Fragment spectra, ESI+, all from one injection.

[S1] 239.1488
89.059:1000 <C4H9O2+>,107.070:66 <C4H11O3+>,133.086:313 <C6H13O3+>,193.096:34,193.120:57
221.117:43,221.129:40
Annotation?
Likely pentaethylene glycol, OCCOCCOCCOCCOCCO (C10H22O6, [M+H]+). Likely class: Organooxygen compounds. Retention time: 131 s.
Ranked candidates for C10H22O6 [M+H]+: pentaethylene glycol, OCCOCCOCCOCCOCCO 0.88; not listed 0.12

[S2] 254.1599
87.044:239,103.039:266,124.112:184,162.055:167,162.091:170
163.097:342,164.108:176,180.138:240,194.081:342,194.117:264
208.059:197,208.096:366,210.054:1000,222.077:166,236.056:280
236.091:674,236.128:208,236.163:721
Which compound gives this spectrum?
Ion formula probably C10H24NO6+. This spectrum alone may not be enough to confirm it. Retention time: 108 s.

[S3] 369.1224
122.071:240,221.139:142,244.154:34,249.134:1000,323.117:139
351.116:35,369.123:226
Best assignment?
Precursor loses CH2O2 to 323.117. Tentative formulas, best first: C15H21N4O5S+ (89% of fragment height). The first would be C15H20N4O5S as [M+H]+. Under C15H21N4O5S+: fragments: 323.117 C14H19N4O3S+, 249.134 C12H17N4O2+, 221.139 C11H17N4O+, 122.071 C6H8N3+. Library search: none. Retention time: 112 s.

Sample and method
Species: Ostreopsis
Acquired on: LTQ Orbitrap Elite
Preparation in this study: Culture supernatant extracted by solid phase extraction on PPL at pH 2 or pH 8, eluted with methanol; LC-MS/MS on LTQ Orbitrap Elite, HCD 25 fragmentation in some runs.
Study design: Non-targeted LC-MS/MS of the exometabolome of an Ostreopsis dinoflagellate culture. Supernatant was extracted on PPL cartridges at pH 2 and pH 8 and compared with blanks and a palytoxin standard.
Material: culture supernatant
Extract: PPL solid phase extraction at pH 2
Data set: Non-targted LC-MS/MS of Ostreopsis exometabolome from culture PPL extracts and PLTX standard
Keywords: Ostreopsis, DOM, exometabolome
MassIVE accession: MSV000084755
